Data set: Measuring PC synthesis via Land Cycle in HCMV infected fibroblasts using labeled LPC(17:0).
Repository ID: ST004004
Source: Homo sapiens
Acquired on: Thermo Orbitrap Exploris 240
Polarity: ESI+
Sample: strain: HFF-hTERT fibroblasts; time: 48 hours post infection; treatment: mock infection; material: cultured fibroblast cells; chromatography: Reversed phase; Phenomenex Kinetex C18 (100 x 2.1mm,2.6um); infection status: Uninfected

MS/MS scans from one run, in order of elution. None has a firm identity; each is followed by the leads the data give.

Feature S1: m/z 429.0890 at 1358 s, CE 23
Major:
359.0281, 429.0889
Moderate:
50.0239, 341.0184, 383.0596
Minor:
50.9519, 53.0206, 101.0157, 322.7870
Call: Reads as siloxane background ion. This scan alone may not settle the call. Estimated probability 0.93.

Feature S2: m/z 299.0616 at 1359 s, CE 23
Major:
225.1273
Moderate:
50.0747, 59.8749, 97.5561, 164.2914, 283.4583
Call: Tentative composition C20H12OP+. Possibly formed in the source. Much of the strong signal is not assigned to this ion.

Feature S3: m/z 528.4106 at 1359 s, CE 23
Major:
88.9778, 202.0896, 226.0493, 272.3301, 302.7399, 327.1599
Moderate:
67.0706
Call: Tentative composition C26H58NO9+. This scan alone may not settle the call. Much of the strong signal is not assigned to this ion.

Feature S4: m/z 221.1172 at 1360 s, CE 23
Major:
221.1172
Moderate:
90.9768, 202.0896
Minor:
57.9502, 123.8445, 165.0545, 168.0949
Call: Precursor loses C4H8 to 165.0545. Tentative composition C13H17O3+. Possibly formed in the source.

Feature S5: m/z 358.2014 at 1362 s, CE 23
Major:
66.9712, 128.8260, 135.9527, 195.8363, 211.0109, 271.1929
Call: Tentative composition C21H28NO4+. This scan alone may not settle the call.

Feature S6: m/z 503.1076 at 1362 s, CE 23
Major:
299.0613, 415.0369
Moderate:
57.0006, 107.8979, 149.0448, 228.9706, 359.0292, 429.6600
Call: Reads as siloxane background ion. This scan alone may not settle the call. Estimated probability 0.93.

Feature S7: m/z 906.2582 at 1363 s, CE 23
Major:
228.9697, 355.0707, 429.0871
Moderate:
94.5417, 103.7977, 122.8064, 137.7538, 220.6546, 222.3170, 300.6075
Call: Reads as siloxane background ion. This scan alone may not settle the call. Estimated probability 0.93.

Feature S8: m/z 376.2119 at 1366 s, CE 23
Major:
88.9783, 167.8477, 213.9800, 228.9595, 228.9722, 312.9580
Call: Tentative composition C21H30NO5+. This ion alone may not settle the call. Much of the strong signal is not assigned to this ion.

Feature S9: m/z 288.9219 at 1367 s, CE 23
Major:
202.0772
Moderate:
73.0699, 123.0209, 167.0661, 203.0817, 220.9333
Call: Reads as inorganic or metal-containing ion. This scan alone may not settle the call. Estimated probability 0.78.

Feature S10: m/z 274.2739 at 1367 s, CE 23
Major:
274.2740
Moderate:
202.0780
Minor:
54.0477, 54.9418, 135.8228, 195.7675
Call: Tentative composition C16H36NO2+.

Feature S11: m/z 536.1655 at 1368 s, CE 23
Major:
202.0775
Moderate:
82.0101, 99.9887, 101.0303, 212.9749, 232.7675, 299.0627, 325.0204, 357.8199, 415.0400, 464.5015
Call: Reads as siloxane background ion. This scan alone may not settle the call. Estimated probability 0.93.

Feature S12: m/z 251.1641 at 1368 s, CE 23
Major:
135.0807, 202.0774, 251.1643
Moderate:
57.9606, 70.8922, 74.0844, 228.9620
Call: Tentative composition C15H23O3+.

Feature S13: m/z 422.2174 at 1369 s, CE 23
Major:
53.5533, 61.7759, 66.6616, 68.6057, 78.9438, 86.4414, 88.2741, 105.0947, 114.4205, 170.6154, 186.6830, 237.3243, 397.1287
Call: Tentative composition C22H32NO7+. This ion alone may not settle the call. Much of the strong signal is not assigned to this ion.

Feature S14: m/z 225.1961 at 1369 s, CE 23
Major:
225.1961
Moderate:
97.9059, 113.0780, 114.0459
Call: Tentative composition C13H25N2O+. The spectrum may be mixed.

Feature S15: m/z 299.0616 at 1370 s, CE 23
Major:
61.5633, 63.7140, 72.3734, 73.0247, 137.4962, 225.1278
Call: Tentative composition C20H12OP+. Possibly formed in the source. Much of the strong signal is not assigned to this ion.
